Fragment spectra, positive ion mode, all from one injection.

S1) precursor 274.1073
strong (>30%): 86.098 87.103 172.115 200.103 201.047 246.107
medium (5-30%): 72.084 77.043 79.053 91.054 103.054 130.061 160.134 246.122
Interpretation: Tentative composition C15H16NO4+. Much of the strong signal is not assigned to this ion. Retention 15.6 min.

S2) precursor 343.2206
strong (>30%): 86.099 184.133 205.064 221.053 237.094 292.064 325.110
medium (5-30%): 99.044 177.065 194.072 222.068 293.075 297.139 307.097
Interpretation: The ion is C17H31N2O5+. This scan alone may not settle the call. Much of the strong signal is not assigned to this ion. Retention 15.6 min.

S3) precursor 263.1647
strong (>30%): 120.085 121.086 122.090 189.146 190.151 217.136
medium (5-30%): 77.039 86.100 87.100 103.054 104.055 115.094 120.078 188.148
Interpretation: By mass alone: 77.039 C6H5+. Retention 15.7 min.

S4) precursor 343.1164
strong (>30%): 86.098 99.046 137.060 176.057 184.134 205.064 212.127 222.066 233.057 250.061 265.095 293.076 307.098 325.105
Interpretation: Mass differences fit H2O to 325.105, 2 H2O to 307.098. Retention 15.6 min.

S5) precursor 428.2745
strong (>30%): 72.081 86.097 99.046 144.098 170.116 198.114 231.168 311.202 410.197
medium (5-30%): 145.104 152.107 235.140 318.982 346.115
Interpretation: By mass alone: 86.097 C5H12N+, 72.081 C4H10N+. Commonly read as 86.097 (leucine or isoleucine immonium), though other structures fit. Retention 15.5 min.

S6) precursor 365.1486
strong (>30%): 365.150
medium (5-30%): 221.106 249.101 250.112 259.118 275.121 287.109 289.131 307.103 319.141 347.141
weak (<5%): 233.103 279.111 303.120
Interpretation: Mass differences fit H2O to 347.141. Retention 15.5 min.

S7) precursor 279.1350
strong (>30%): 149.023 [C8H5O3+ (C6H14N2O lost)]
medium (5-30%): 121.028 [C7H5O2+ (C7H14N2O2 lost)] 201.045
weak (<5%): 57.073 65.041 77.041 93.034 121.060 173.055 205.043 207.058
Interpretation: Tentative composition C14H19N2O4+. Retention 15.6 min.

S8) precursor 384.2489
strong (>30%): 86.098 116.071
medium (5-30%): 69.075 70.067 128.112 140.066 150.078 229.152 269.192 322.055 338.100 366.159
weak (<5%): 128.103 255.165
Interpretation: Ion C19H34N3O5+, likely [M+H]+ of C19H33N3O5; structure open. Much of the strong signal is not assigned to this ion. Retention 15.5 min.

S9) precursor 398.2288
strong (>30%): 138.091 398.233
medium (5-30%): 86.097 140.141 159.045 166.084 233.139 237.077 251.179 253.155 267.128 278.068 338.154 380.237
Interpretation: By mass alone: 86.097 C5H12N+. Commonly read as 86.097 (leucine or isoleucine immonium), though other structures fit. Retention 15.4 min.

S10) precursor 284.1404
strong (>30%): 130.066 [C9H8N+ (C7H10N2O2 lost)] 156.078 [C6H10N3O2+ (C10H8 lost)] 157.089 196.077 [C13H10NO+ (C3H8N2O lost)]
medium (5-30%): 128.062 129.070 [C10H9+ (C6H9N3O2 lost)] 141.069 143.072 144.080 [C10H10N+ (C6H8N2O2 lost)] 149.059 158.097 [C11H12N+ (C5H6N2O2 lost)] 167.078 168.081 [C12H10N+ (C4H8N2O2 lost)] 196.066
Interpretation: Ion C16H18N3O2+, likely [M+H]+ of C16H17N3O2; structure open. This scan alone may not settle the call. Retention 15.7 min.
Possible structures for C16H17N3O2 [M+H]+ (probability): Dazmegrel, Cc1c(Cn2ccnc2)c2ccccc2n1CCC(=O)O (20%); CC1c2[nH]c3ccccc3c2CC2C(=O)N(C)CC(=O)N21 (8%); CN1CC(=O)N2CCc3c([nH]c4ccccc34)C2(C)C1=O (6%); other (66%)

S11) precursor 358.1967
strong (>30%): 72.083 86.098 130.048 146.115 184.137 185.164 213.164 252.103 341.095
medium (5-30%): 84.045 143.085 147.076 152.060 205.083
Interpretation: By mass alone: 147.076 C5H11N2O3+, 86.098 C5H12N+, 84.045 C4H6NO+. Commonly read as 86.098 (leucine or isoleucine immonium), 84.045 (glutamate or glutamine fragment), though other structures fit. Retention 15.5 min.

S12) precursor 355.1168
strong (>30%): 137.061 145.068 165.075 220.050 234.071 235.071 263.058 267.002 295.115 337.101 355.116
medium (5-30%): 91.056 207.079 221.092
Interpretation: Unknown. Retention 15.6 min.

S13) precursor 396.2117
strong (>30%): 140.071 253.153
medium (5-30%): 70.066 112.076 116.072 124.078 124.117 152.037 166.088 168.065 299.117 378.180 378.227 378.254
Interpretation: By mass alone: 166.088 C9H12NO2+, 116.072 C5H10NO2+, 70.066 C4H8N+. Retention 15.7 min.

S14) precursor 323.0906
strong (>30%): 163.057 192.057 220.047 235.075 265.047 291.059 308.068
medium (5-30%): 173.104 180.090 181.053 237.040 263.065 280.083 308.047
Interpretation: Tentative composition C19H15O5+. Retention 15.6 min.

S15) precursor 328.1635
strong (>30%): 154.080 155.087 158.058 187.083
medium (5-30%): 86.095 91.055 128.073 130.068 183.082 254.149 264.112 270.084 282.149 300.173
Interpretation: By mass alone: 155.087 C12H11+, 91.055 C7H7+. Commonly read as 91.055 (benzyl or tropylium), though other structures fit. Retention 15.7 min.

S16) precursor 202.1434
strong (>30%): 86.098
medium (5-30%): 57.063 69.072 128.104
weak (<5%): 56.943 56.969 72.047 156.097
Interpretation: Tentative composition C10H20NO3+. This scan alone may not settle the call. Much of the strong signal is not assigned to this ion. Retention 15.6 min.

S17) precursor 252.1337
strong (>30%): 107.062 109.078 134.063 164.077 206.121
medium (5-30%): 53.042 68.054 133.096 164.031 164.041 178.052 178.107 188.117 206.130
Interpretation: Mass differences fit CH2O2 to 206.130. By mass alone: 133.096 C5H13N2O2+. Retention 15.5 min.

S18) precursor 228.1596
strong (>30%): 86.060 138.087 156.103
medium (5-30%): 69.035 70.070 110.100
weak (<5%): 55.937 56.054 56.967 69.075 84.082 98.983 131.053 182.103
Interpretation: By mass alone: 156.103 C8H14NO2+, 86.060 C4H8NO+. Retention 15.7 min.

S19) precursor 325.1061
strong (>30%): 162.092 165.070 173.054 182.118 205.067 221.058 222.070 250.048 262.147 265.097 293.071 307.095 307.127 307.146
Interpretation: Mass differences fit H2O to 307.095. Retention 15.6 min.

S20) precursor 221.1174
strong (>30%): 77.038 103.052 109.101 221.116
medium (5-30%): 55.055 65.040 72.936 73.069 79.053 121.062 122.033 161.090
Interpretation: The ion is C13H17O3+. Retention 15.7 min.

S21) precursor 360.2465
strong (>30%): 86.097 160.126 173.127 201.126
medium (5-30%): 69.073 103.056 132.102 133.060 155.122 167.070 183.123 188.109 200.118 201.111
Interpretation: Tentative composition C17H34N3O5+. This ion alone may not settle the call. Retention 15.7 min.

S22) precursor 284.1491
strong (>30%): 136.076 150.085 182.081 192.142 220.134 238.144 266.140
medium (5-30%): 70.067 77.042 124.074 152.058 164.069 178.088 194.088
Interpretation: Mass differences fit H2O to 266.140, CH2O2 to 238.144, CH2O2 + H2O to 220.134. Retention 15.6 min.

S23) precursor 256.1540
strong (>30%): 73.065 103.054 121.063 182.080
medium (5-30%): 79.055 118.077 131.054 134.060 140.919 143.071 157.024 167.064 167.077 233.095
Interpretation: By mass alone: 79.055 C6H7+. Retention 15.7 min.

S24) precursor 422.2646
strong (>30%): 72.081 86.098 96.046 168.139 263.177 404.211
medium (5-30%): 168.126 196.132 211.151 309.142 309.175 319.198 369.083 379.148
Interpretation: By mass alone: 168.139 C10H18NO+, 86.098 C5H12N+, 72.081 C4H10N+. Commonly read as 86.098 (leucine or isoleucine immonium), though other structures fit. Retention 15.4 min.

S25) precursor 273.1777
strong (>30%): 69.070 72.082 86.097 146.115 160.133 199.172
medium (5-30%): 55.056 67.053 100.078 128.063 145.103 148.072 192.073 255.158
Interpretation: By mass alone: 86.097 C5H12N+, 72.082 C4H10N+, 69.070 C5H9+. Commonly read as 86.097 (leucine or isoleucine immonium), though other structures fit. Retention 15.5 min.

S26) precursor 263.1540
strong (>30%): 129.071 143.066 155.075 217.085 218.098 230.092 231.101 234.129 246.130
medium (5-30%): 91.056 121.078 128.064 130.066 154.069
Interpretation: Mass differences fit C2H7N to 218.098. By mass alone: 130.066 C9H8N+, 129.071 C10H9+, 91.056 C7H7+. Commonly read as 130.066 (indole methylene), 91.056 (benzyl or tropylium), though other structures fit. Retention 15.5 min.

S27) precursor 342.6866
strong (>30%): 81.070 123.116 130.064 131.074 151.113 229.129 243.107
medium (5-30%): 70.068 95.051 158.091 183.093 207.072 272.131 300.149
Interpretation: By mass alone: 81.070 C6H9+. Retention 15.5 min.

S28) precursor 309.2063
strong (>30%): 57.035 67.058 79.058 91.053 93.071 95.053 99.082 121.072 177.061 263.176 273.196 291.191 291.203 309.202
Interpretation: By mass alone: 99.082 C6H11O+, 93.071 C7H9+. Retention 15.6 min.

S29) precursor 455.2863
strong (>30%): 72.082 [C4H10N+] 86.098 197.128 [C10H17N2O2+] 231.173 296.200 [C20H26NO+ (C2H13N3O5 lost)] 324.197 [C21H26NO2+ (CH13N3O4 lost)]
medium (5-30%): 55.056 84.046 129.066 [C5H9N2O2+] 132.105 213.160 [C11H21N2O2+] 225.125 [C11H17N2O3+] 229.151 437.193
Interpretation: Ion C22H39N4O6+, likely [M+H]+ of C22H38N4O6; structure open. Retention 15.6 min.

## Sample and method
Source given for the study: vinegar
Mass spectrometer: Agilent 5977B,  TripleTOF5600
Run details: material: commercial vinegar
Study: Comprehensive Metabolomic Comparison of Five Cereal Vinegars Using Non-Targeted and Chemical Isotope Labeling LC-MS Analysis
Tags: GC-MS, LC-MS
